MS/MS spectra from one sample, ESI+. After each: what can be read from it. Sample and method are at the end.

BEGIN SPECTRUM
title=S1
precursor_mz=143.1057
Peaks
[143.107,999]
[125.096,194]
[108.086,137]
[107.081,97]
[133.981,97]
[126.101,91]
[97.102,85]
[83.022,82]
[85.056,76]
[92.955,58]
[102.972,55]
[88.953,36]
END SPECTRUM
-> Likely formula C8H14O2 ([M+H]+, ion C8H15O2+). tR 79 s.

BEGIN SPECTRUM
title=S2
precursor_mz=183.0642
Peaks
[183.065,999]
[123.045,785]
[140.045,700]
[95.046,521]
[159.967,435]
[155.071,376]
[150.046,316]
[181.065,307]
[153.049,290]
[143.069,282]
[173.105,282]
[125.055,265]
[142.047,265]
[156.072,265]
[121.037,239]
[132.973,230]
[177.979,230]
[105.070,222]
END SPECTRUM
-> Likely formula C9H10O4 ([M+H]+, ion C9H11O4+). Some main peaks are unassigned, so the spectrum may be mixed. tR 159 s.

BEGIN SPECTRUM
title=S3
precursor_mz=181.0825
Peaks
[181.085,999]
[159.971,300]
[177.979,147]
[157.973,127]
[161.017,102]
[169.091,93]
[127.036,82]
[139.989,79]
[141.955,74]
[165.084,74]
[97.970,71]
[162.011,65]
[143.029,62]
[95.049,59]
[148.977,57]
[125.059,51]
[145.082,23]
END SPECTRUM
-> Reads as inorganic or metal-containing ion. This scan alone may not settle the call. Estimated probability 0.74. tR 98 s.

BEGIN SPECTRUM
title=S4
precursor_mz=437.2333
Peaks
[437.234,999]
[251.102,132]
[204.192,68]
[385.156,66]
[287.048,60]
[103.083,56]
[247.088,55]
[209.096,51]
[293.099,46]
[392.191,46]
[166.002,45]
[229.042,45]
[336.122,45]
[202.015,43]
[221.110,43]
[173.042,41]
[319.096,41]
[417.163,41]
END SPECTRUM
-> The ion is C18H38NaO10+. This ion alone may not settle the call. tR 155 s.

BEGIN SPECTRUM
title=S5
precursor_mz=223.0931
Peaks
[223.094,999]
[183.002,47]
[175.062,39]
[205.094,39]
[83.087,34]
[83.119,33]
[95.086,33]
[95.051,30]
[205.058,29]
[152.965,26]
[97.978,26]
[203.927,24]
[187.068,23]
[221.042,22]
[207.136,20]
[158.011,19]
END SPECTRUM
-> Best ion formula, uncertain: C10H16NaO4+. This scan alone may not settle the call. tR 116 s.

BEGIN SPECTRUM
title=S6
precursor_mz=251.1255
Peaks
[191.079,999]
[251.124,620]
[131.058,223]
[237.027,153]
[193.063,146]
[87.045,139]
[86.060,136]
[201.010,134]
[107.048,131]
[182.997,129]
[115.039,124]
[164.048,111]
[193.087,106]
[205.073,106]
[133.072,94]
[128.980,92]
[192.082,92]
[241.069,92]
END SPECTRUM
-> Small ions: 87.045 C4H7O2+, 86.060 C4H8NO+. tR 154 s.

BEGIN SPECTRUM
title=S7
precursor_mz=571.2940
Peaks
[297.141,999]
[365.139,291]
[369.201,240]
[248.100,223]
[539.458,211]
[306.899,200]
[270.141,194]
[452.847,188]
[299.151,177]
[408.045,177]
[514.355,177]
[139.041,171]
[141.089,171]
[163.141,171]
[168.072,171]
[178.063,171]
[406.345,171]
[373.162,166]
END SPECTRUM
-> [2M+Na]+ of C12H22N2O5; best candidate, uncertain: N(2)-(3-hydroxy-3-methylhexanoyl)-glutamine, CCCC(C)(O)CC(=O)NC(CCC(N)=O)C(=O)O. This ion alone may not settle the call. Estimated probability 0.55. tR 120 s.
Fragment ions: 365.139 C13H26NaO10+; 270.141 C10H21N3NaO4+

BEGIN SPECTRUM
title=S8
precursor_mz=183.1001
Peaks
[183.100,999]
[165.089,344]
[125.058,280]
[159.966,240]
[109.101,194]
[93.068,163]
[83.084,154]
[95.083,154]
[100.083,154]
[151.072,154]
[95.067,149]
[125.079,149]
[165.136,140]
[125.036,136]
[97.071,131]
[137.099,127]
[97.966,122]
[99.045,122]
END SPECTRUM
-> The ion is C10H15O3+. This scan alone may not settle the call. Some main peaks are unassigned, so the spectrum may be mixed. tR 116 s.

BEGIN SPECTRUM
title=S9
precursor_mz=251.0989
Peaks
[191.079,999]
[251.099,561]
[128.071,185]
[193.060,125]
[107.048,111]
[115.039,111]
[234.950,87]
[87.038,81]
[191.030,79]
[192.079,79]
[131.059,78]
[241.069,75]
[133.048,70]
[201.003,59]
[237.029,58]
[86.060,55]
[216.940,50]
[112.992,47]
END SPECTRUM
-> Losses from the precursor: C2H4O2 to 191.079. Small ions: 86.060 C4H8NO+. tR 155 s.

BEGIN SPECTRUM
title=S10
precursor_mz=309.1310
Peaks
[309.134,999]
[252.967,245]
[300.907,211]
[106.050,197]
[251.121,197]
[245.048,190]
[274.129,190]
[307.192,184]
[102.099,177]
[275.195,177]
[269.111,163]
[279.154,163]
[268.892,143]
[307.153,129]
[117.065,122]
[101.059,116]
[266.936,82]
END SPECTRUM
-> Best ion formula, uncertain: C14H22NaO6+. This ion alone may not settle the call. Some main peaks are unassigned, so the spectrum may be mixed. tR 89 s.

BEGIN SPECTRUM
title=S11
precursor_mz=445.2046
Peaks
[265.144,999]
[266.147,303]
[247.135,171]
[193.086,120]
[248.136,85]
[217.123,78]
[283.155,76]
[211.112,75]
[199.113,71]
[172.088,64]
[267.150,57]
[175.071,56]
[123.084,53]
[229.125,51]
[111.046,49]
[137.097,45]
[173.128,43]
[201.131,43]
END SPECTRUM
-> Tentatively dihydrophaseic acid 4-O-glucoside, CC(C=CC1(O)C2(C)COC1(C)CC(OC1OC(CO)C(O)C(O)C1O)C2)=CC(=O)O or a related isomer (C21H32O10, [M+H]+). Likely class: Prenol lipids. Estimated probability 0.68. tR 151 s.
Structure candidates for C21H32O10 [M+H]+, most likely first: dihydrophaseic acid 4-O-glucoside, CC(C=CC1(O)C2(C)COC1(C)CC(OC1OC(CO)C(O)C(O)C1O)C2)=CC(=O)O 0.68; CC1C2(OC3OC(CO)C(O)C(O)C3O)CC34CC(=O)OC3(CC(O)C4C)C1(C)CO2 0.09; not listed 0.23
Fragment ions: 283.155 C15H23O5+; 265.144 C15H21O4+; 247.135 C15H19O3+; 229.125 C15H17O2+; 217.123 C14H17O2+; 211.112 C15H15O+; 199.113 C14H15O+; 193.086 C11H13O3+; 137.097 C9H13O+; 111.046 C6H7O2+

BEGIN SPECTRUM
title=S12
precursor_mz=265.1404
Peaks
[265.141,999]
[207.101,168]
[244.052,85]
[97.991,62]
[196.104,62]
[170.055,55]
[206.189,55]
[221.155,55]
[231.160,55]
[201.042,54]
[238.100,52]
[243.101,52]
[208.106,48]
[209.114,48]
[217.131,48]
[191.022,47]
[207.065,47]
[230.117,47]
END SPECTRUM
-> Best ion formula, uncertain: C15H21O4+. This scan alone may not settle the call. tR 160 s.

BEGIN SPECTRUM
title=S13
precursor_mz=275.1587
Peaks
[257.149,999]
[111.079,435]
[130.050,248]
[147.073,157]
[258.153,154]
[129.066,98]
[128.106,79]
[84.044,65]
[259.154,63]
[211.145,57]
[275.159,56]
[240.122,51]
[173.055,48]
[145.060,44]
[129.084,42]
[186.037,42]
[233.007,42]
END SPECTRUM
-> [M+H]+ of C12H22N2O5; best candidate, uncertain: N(2)-(3-hydroxy-3-methylhexanoyl)-glutamine, CCCC(C)(O)CC(=O)NC(CCC(N)=O)C(=O)O. Estimated probability 0.58. tR 116 s.
Structure candidates for C12H22N2O5 [M+H]+, most likely first: N(2)-(3-hydroxy-3-methylhexanoyl)-glutamine, CCCC(C)(O)CC(=O)NC(CCC(N)=O)C(=O)O 0.58; not listed 0.42
Fragment ions: 275.159 C12H23N2O5+ precursor; 257.149 C12H21N2O4+ loss of H2O; 240.122 C12H18NO4+ loss of H2O + NH3; 211.145 C11H19N2O2+ loss of CH2O2 + H2O; 173.055 C6H9N2O4+; 145.060 C5H9N2O3+; 130.050 C5H8NO3+; 129.066 C5H9N2O2+; 128.106 C7H14NO+; 111.079 C7H11O+; 84.044 C4H6NO+

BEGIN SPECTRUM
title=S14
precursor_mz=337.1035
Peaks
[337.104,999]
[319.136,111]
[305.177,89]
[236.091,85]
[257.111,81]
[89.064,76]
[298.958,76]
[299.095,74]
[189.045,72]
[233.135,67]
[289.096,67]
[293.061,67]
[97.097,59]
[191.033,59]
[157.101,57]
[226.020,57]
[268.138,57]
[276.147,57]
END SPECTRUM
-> Best ion formula, uncertain: C18H18NaO5+. This ion alone may not settle the call. tR 117 s.

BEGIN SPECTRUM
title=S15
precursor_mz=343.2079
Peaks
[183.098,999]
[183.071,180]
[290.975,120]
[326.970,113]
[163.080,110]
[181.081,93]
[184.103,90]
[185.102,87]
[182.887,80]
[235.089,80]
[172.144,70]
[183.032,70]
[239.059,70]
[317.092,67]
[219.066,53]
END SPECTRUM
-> The ion is C16H32NaO6+. This scan alone may not settle the call. Estimated probability 0.94. tR 76 s.
Fragment ions: 183.098 C8H16NaO3+

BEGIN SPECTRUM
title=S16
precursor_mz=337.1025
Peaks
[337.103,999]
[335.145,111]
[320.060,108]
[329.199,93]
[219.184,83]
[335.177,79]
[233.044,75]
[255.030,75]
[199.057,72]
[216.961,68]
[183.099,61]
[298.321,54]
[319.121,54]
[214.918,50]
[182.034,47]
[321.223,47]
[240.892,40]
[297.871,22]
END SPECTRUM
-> The ion is C18H18NaO5+. This ion alone may not settle the call. tR 86 s.

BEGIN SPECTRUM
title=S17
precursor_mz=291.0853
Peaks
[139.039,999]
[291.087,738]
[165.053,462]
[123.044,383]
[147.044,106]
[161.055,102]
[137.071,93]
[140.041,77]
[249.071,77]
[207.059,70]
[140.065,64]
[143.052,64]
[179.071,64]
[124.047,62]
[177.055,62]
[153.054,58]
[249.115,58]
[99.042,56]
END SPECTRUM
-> The ion is C15H15O6+. This scan alone may not settle the call. Estimated probability 0.98. tR 123 s.
Structure candidates for C15H14O6 [M+H]+, most likely first: epicatechin, Oc1cc(O)c2c(c1)OC(c1ccc(O)c(O)c1)C(O)C2 0.23; 3`,4,4`,5,7-Pentahydroxyflavan, Oc1cc(O)c2c(c1)OC(c1ccc(O)c(O)c1)CC2O 0.05; not listed 0.72
Fragment ions: 291.087 C15H15O6+ precursor; 179.071 C10H11O3+; 177.055 C10H9O3+; 165.053 C9H9O3+; 153.054 C8H9O3+; 147.044 C9H7O2+; 139.039 C7H7O3+; 123.044 C7H7O2+

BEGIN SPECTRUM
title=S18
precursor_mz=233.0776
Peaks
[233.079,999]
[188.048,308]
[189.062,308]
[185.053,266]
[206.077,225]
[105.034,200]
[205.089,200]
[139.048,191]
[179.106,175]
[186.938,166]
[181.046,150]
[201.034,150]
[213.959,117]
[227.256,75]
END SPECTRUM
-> Best ion formula, uncertain: C11H14NaO4+. This ion alone may not settle the call. tR 125 s.

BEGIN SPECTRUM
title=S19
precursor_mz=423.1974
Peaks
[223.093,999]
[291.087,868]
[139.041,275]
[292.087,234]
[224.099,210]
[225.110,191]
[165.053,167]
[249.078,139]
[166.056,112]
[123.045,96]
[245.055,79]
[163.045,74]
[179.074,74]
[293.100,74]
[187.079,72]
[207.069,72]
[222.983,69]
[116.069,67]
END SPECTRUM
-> Best ion formula, uncertain: C20H32NaO8+. This scan alone may not settle the call. Estimated probability 0.84. tR 121 s.
Fragment ions: 293.100 C13H18NaO6+; 291.087 C13H16NaO6+; 223.093 C10H16NaO4+; 222.983 C7H4NaO7+; 139.041 C7H7O3+; 123.045 C7H7O2+

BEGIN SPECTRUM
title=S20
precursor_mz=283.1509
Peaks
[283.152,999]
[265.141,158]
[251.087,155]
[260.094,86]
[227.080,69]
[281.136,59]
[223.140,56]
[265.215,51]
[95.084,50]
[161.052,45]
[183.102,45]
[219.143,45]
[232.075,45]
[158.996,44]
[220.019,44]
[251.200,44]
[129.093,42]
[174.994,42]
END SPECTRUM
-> Best ion formula, uncertain: C15H23O5+. This scan alone may not settle the call. tR 150 s.

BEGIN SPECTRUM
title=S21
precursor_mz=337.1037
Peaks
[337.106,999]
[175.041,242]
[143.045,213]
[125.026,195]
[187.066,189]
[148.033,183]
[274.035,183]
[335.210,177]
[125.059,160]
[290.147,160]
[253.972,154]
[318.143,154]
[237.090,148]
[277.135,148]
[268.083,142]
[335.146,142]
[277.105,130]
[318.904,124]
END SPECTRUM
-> Best ion formula, uncertain: C18H18NaO5+. This ion alone may not settle the call. tR 158 s.

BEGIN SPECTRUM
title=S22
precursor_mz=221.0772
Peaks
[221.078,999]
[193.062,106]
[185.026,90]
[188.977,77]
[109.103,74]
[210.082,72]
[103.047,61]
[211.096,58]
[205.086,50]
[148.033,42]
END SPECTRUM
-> The ion is C10H14NaO4+. This ion alone may not settle the call. tR 135 s.

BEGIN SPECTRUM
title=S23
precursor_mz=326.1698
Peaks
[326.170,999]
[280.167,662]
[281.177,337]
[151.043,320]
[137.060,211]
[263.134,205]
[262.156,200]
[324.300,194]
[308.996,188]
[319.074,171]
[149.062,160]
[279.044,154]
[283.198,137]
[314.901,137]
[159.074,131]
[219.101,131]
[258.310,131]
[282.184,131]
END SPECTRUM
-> Best ion formula, uncertain: C15H24N3O5+. This scan alone may not settle the call. tR 129 s.

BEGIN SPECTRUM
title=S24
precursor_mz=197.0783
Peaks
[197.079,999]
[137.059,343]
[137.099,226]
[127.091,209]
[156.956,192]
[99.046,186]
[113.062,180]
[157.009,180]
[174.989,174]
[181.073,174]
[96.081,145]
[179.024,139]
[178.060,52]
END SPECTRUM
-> Best ion formula, uncertain: C8H14NaO4+. This scan alone may not settle the call. tR 159 s.

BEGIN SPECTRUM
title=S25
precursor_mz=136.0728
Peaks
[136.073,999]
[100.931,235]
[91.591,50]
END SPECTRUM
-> Best ion formula, uncertain: C6H11NNaO+. This scan alone may not settle the call. tR 82 s.

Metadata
Sample origin: Homo sapiens
Instrument: maXis
Preparation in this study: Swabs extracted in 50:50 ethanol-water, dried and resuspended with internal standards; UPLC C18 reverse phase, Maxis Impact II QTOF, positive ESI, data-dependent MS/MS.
Material: skin swab, armpit
Clinical group: healthy
Method: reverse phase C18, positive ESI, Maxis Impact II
Time: Week 5
Data set: Lululemon clothes study
